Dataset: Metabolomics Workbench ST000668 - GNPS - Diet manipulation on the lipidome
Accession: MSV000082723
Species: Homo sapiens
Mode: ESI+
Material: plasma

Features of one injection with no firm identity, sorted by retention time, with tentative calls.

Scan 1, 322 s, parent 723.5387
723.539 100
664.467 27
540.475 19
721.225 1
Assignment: Losses from the precursor: C3H9N to 664.467. Tentatively the lipid SM 34:2;O2 (C39H77N2O6P, [M+Na]+). Confidence 0.56.

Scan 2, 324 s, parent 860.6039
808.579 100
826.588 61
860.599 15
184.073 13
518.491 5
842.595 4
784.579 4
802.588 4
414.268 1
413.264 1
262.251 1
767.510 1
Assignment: Likely the lipid Hex2Cer 34:2;O2 (C46H85NO13, [M+H]+). This scan alone may not settle the call. Confidence 0.76.

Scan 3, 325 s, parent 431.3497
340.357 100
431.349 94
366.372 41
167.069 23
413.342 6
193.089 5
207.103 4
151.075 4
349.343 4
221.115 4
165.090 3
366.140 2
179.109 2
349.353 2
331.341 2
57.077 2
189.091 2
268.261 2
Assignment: Best ion formula, uncertain: C28H47O3+. This scan alone may not settle the call. Some main peaks are unassigned, so the spectrum may be mixed.

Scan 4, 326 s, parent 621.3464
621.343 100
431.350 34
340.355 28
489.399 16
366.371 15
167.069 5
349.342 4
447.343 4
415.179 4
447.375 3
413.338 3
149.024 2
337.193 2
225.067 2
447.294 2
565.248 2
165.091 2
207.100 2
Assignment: Reads as siloxane background ion. This scan alone may not settle the call. Confidence 0.82.

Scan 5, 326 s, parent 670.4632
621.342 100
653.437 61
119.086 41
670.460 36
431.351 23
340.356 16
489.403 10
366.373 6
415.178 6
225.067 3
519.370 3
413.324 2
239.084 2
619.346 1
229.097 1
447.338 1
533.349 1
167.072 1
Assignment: Losses from the precursor: NH3 to 653.437. Best ion formula, uncertain: C40H64NO7+. This scan alone may not settle the call.

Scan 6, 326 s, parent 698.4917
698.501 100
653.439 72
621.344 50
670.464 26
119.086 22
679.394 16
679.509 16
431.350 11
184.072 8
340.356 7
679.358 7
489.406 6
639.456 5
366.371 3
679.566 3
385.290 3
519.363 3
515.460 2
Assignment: Losses from the precursor: C2H4 to 670.464. By mass alone: 119.086 C9H11+.

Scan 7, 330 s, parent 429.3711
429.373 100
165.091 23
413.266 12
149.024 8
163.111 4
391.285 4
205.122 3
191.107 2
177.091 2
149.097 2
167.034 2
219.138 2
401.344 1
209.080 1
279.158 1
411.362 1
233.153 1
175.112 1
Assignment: The ion is C29H49O2+. Class: Prenol lipids. This scan alone may not settle the call. Confidence 0.93.
Chance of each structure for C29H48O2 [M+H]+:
21% Cc1c(C)c2c(c(C)c1O)CCC(C)(C=CCC(C)CCCC(C)CCCC(C)C)O2
79% not listed

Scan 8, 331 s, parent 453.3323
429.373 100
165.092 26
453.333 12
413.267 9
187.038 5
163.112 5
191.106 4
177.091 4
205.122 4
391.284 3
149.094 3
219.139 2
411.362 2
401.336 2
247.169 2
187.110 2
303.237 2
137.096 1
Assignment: Best ion formula, uncertain: C28H46NaO3+. This ion alone may not settle the call. Some main peaks are unassigned, so the spectrum may be mixed.

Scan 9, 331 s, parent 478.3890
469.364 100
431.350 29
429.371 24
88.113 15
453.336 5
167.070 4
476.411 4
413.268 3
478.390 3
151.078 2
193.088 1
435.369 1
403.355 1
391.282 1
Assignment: Best ion formula, uncertain: C29H52NO4+. This scan alone may not settle the call. Some main peaks are unassigned, so the spectrum may be mixed.

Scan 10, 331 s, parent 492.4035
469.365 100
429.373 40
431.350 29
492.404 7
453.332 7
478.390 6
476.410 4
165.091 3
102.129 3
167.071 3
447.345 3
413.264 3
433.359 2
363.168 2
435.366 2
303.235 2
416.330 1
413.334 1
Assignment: Best ion formula, uncertain: C30H54NO4+. This scan alone may not settle the call. Some main peaks are unassigned, so the spectrum may be mixed.

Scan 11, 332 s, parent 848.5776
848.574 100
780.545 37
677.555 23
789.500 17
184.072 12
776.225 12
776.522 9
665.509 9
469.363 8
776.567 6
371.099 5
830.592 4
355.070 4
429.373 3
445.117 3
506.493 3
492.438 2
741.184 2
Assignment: Best ion formula, uncertain: C46H84NNaO9P+. This scan alone may not settle the call.

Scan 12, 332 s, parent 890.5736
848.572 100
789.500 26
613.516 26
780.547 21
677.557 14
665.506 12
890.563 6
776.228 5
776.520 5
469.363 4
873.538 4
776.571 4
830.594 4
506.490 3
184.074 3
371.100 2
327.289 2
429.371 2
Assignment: Likely formula C46H81O13P ([M+NH4]+, ion C46H85NO13P+). This scan alone may not settle the call. Confidence 0.78.

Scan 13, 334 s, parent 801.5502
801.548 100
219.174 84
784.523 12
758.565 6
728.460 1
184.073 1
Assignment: Losses from the precursor: NH3 to 784.523. Assigned ions: 784.523 C48H70N3O6+, 219.174 C15H23O+. Likely Irganox 3114, CC(C)(C)c1cc(Cn2c(=O)n(Cc3cc(C(C)(C)C)c(O)c(C(C)(C)C)c3)c(=O)n(Cc3cc(C(C)(C)C)c(O)c(C(C)(C)C)c3)c2=O)cc(C(C)(C)C)c1O (C48H69N3O6, [M+NH4]+). Class: Benzene and substituted derivatives. Confidence 0.80.
Chance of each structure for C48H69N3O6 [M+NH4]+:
80% Irganox 3114, CC(C)(C)c1cc(Cn2c(=O)n(Cc3cc(C(C)(C)C)c(O)c(C(C)(C)C)c3)c(=O)n(Cc3cc(C(C)(C)C)c(O)c(C(C)(C)C)c3)c2=O)cc(C(C)(C)C)c1O
20% not listed

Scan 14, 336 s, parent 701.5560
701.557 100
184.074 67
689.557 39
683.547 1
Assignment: Likely the lipid SM 34:2;O2 (C39H77N2O6P, [M+H]+). Confidence 0.81.

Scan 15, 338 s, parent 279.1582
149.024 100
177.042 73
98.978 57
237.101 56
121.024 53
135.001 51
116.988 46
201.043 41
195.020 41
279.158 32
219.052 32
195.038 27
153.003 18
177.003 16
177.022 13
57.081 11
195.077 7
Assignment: Likely formula C16H22O4 ([M+H]+, ion C16H23O4+). Some main peaks are unassigned, so the spectrum may be mixed.

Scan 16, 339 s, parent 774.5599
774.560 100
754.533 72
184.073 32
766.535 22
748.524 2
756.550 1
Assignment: Best ion formula, uncertain: C42H81NO9P+. This scan alone may not settle the call.

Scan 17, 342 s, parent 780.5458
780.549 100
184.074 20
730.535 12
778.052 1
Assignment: Best ion formula, uncertain: C42H80NNaO8P+. This ion alone may not settle the call. Confidence 0.53.

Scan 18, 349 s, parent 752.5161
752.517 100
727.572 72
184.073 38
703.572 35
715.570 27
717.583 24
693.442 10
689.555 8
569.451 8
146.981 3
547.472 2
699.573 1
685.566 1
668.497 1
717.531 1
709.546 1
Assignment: Losses from the precursor: C3H9N to 693.442. Best ion formula, uncertain: C40H76NNaO8P+. This ion alone may not settle the call. Some main peaks are unassigned, so the spectrum may be mixed.

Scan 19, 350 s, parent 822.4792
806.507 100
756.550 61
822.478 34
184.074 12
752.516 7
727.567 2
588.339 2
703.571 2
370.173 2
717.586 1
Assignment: Best ion formula, uncertain: C48H69KN3O6+. This ion alone may not settle the call. Some main peaks are unassigned, so the spectrum may be mixed.

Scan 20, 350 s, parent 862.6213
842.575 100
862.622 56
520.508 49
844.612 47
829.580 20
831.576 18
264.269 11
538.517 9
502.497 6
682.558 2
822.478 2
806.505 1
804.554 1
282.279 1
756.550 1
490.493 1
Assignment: Losses from the precursor: H2O to 844.612. The ion is C46H88NO13+. This scan alone may not settle the call.

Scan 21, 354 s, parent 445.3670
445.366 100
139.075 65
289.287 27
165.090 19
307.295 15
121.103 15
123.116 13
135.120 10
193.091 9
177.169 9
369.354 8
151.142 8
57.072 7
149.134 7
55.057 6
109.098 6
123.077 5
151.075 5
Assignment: The ion is C29H49O3+. This scan alone may not settle the call. Confidence 0.96.
Chance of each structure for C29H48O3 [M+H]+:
7% CC(=CCC1=C(C)C(=O)C2(C)OC2(C)C1=O)CCCC(C)CCCC(C)CCCC(C)C
3% Cc1c(C)c2c(c(C=O)c1O)CCC(C)(CCCC(C)CCCC(C)CCCC(C)C)O2
90% not listed

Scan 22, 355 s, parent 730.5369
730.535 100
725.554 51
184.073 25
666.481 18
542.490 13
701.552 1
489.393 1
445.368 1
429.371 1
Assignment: Best ion formula, uncertain: C40H77NO8P+.

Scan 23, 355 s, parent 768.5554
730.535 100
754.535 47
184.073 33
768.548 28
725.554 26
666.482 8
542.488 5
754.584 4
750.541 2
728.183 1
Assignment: Losses from the precursor: HNCO to 725.554. Likely formula C43H78NO8P ([M+H]+, ion C43H79NO8P+). This scan alone may not settle the call. Confidence 0.73.

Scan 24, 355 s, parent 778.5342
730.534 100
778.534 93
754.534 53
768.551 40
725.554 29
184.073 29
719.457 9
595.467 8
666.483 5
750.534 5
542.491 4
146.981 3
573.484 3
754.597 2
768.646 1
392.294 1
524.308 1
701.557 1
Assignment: Main product ions: 666.483 C38H69NO6P+, 595.467 C32H68O7P+, 184.073 C5H15NO4P+. Best ion formula, uncertain: C44H77NO8P+.

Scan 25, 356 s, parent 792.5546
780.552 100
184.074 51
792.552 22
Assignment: Likely formula C45H78NO8P ([M+H]+, ion C45H79NO8P+). This scan alone may not settle the call. Confidence 0.80.
